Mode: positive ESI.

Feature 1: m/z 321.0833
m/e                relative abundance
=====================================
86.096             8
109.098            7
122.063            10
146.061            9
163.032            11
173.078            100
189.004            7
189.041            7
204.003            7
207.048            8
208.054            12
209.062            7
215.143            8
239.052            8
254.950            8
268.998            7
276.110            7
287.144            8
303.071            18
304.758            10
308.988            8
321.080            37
Losses from the precursor: H2O to 303.071. Low-mass fragments fit 86.096 C5H12N+. tR 0.5 min.

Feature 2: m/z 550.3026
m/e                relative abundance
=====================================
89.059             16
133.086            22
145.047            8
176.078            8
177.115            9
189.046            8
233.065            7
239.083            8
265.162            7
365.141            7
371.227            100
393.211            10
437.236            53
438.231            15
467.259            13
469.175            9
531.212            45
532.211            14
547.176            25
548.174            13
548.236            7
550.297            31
Tentative composition C22H48NO14+. A better scan would help confirm this. (p = 0.67). tR 2.4 min.
Possible structures for C22H44O14 [M+NH4]+ (probability): OCCOCCOCCOCCOCCOCCOCCOCCOC1OC(CO)C(O)C(O)C1O (in silico): 12% | other: 88%
Fragment ions: 438.231 = C19H36NO10+ | 437.236 = C20H37O10+ | 371.227 = C16H35O9+ | 233.065 = C9H13O7+ | 89.059 = C4H9O2+

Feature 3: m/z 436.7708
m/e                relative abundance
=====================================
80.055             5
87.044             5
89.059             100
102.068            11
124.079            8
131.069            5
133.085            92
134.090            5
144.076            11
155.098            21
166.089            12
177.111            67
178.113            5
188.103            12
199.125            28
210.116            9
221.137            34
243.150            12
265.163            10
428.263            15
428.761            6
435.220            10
Low-mass fragments fit 144.076 C5H10N3O2+, 89.059 C4H9O2+. tR 3.3 min.

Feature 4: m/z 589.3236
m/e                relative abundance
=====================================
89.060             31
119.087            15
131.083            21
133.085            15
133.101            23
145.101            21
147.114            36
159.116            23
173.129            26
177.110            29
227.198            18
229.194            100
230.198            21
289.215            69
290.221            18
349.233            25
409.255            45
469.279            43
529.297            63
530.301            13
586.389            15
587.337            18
Low-mass fragments fit 159.116 C12H15+, 145.101 C11H13+, 133.101 C10H13+, 89.060 C4H9O2+. tR 6.0 min.

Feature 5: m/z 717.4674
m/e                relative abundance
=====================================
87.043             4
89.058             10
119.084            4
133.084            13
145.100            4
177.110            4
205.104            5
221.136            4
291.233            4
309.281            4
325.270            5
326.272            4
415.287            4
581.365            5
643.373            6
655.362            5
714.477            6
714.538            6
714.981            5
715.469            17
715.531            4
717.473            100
Low-mass fragments fit 145.100 C11H13+, 87.043 C4H7O2+. tR 6.5 min.

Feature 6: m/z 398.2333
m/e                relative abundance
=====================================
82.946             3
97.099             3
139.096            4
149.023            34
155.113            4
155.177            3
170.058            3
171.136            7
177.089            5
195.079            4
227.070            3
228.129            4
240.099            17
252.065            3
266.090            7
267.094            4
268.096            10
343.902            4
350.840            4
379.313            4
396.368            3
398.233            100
Tentative composition C24H32NO4+. A better scan would help confirm this. tR 7.0 min.

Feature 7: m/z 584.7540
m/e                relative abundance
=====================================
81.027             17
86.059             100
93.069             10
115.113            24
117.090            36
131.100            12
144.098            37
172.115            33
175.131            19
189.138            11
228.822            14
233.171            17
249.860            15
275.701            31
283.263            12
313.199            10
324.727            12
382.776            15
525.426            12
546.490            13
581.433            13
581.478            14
Low-mass fragments fit 93.069 C7H9+, 86.059 C4H8NO+. tR 8.7 min.

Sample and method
Source: Homo sapiens
MS platform: maXis
Study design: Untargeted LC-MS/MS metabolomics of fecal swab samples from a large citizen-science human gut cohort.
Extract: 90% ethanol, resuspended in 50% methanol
Material: feces
Study: AmericanGut3K dataset
MassIVE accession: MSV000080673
